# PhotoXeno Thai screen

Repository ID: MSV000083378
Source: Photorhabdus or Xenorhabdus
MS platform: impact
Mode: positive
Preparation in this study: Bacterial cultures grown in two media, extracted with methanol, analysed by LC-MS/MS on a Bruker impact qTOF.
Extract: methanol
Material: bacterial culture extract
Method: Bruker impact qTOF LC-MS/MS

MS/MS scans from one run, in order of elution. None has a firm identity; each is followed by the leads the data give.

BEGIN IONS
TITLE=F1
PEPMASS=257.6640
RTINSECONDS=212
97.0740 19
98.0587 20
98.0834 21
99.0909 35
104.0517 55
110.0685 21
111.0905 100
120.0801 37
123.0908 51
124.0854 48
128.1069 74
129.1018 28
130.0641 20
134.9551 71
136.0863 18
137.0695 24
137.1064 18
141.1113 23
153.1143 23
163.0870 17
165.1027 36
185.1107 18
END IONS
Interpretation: No formula scored well. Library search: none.

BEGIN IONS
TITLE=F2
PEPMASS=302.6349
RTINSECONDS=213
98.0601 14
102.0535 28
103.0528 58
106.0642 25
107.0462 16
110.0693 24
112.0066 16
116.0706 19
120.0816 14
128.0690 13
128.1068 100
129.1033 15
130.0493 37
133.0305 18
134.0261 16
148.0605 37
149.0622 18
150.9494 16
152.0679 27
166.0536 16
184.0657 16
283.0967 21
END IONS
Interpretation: Small ions: 102.0535 C4H8NO2+. No formula scored well. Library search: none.

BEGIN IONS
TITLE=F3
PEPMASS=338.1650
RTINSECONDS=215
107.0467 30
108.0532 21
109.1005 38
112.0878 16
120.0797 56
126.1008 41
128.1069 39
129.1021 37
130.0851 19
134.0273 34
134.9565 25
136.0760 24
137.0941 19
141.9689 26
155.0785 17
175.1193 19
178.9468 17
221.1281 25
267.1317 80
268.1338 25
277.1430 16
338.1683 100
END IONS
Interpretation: Likely formula C14H25N3O5 ([M+Na]+, ion C14H25N3NaO5+). Another ion of the same compound would help confirm this.
Annotated peaks: 338.1683 C14H25N3NaO5+ (precursor) | 221.1281 C12H17N2O2+ | 175.1193 C9H16N2Na+ | 155.0785 C5H12N2NaO2+ | 136.0760 C8H10NO+ | 130.0851 C6H12NO2+ | 129.1021 C6H13N2O+ | 128.1069 C7H14NO+ | 120.0797 C8H10N+ | 109.1005 C8H13+

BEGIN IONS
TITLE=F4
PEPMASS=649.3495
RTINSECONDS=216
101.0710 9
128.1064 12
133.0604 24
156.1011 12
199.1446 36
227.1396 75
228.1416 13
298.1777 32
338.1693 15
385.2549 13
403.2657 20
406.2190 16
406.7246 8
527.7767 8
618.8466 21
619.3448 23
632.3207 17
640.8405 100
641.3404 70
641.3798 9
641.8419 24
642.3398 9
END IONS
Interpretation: Mass differences fit NH3 to 632.3207, CH2O to 619.3448. Small ions: 101.0710 C4H9N2O+. No formula scored well. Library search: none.

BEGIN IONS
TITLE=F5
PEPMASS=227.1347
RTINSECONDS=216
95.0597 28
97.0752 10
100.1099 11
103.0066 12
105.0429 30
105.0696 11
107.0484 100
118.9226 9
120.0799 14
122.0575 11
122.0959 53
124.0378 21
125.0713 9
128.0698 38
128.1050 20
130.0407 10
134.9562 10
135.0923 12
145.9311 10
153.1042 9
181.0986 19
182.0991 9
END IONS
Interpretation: Small ions: 100.1099 C6H14N+. No formula scored well. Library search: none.

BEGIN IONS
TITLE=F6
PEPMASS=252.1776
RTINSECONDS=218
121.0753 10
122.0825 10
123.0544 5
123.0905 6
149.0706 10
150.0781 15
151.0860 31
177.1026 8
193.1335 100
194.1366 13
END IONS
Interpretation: No formula scored well. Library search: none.

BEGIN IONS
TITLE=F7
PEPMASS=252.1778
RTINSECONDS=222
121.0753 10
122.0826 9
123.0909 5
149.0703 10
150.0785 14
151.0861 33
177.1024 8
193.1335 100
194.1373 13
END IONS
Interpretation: Ion formula probably C12H22N5O+. A better scan would help confirm this.
Possible structures for C12H21N5O [M+H]+ (probability): CC(C)C1C(=O)C(CCCNC(=N)N)=NC=C1N, p=0.12 | CCC(C)c1ncc(CCCNC(=N)N)[nH]c1=O (in silico), p=0.05 | Arglecin, CC(C)Cc1ncc(CCCNC(=N)N)[nH]c1=O, p=0.04 | other, p=0.79
Annotated peaks: 193.1335 C11H17N2O+ | 177.1024 C10H13N2O+ | 151.0861 C8H11N2O+ | 149.0703 C8H9N2O+ | 123.0909 C7H11N2+ | 121.0753 C7H9N2+

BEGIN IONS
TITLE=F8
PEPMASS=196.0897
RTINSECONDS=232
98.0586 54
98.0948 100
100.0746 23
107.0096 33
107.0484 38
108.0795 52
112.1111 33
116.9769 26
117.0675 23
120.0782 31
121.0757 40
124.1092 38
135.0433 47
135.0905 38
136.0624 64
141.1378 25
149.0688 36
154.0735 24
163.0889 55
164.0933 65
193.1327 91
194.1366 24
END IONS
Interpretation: No formula scored well. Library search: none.

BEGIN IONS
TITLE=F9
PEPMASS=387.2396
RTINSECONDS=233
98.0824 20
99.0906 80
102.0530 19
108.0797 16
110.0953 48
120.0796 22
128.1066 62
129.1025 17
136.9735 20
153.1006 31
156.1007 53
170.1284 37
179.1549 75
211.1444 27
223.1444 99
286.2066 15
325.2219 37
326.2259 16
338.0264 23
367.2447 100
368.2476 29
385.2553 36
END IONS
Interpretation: Small ions: 102.0530 C4H8NO2+, 99.0906 C5H11N2+. No formula scored well. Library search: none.

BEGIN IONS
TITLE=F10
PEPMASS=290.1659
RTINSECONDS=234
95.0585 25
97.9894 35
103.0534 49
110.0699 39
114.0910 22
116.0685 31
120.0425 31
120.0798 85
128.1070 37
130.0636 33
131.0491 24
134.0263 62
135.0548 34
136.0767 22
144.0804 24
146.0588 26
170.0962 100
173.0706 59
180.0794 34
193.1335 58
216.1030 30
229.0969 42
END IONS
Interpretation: Small ions: 116.0685 C5H10NO2+. No formula scored well. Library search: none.

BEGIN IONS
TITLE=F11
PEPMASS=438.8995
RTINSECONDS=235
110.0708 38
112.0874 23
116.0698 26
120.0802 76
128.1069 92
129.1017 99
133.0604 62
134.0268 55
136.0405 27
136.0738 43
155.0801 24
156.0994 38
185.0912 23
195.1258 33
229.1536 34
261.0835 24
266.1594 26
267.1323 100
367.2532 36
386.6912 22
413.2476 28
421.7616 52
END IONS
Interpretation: Small ions: 116.0698 C5H10NO2+. No formula scored well. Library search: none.

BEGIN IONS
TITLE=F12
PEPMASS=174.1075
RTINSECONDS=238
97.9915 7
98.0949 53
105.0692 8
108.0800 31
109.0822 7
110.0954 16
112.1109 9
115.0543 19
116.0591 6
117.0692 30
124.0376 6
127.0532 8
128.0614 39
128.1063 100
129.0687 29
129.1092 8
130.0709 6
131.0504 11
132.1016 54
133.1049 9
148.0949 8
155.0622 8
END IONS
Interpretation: No formula scored well. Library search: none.

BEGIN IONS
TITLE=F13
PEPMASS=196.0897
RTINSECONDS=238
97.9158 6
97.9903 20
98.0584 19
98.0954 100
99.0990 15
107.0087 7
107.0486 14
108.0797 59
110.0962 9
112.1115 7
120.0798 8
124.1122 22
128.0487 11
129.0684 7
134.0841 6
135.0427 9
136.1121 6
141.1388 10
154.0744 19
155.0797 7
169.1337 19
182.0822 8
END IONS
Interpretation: Small ions: 136.1121 C9H14N+. No formula scored well. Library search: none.

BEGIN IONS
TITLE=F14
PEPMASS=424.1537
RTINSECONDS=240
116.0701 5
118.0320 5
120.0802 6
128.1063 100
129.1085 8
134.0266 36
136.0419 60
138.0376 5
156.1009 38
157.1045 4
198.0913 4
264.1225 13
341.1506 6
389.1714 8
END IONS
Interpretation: Small ions: 116.0701 C5H10NO2+. Candidate ion formulas, none certain: C24H26NO4S+ (score 0.15, explains 86%). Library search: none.

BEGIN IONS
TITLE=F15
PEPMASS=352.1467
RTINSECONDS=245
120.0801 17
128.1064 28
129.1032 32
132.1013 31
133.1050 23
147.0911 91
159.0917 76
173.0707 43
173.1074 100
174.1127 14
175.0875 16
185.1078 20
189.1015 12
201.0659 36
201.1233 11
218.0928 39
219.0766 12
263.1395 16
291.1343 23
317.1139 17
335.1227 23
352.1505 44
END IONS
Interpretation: Tentatively Cc1cc2nc(C(N)=O)c(=O)n(CC(O)C(O)C(O)CO)c2cc1C (C16H21N3O6, [M+H]+).
Possible structures for C16H21N3O6 [M+H]+ (probability): Cc1cc2nc(C(N)=O)c(=O)n(CC(O)C(O)C(O)CO)c2cc1C, p=0.60 | Cc1ccc2nc(C(N)=O)c(=O)n(CC(O)C(O)C(O)CO)c2c1C, p=0.08 | other, p=0.32
Annotated peaks: 352.1505 C16H22N3O6+ (precursor) | 335.1227 C16H19N2O6+ | 317.1139 C16H17N2O5+ | 291.1343 C15H19N2O4+ | 263.1395 C14H19N2O3+ | 219.0766 C11H11N2O3+ | 201.1233 C9H17N2O3+ | 201.0659 C11H9N2O2+ | 189.1015 C11H13N2O+ | 185.1078 C12H13N2+ | 175.0875 C10H11N2O+ | 173.1074 C11H13N2+ | 173.0707 C10H9N2O+ | 159.0917 C10H11N2+ | 147.0911 C9H11N2+ | 132.1013 C6H14NO2+ | 129.1032 C6H13N2O+ | 128.1064 C7H14NO+ | 120.0801 C8H10N+
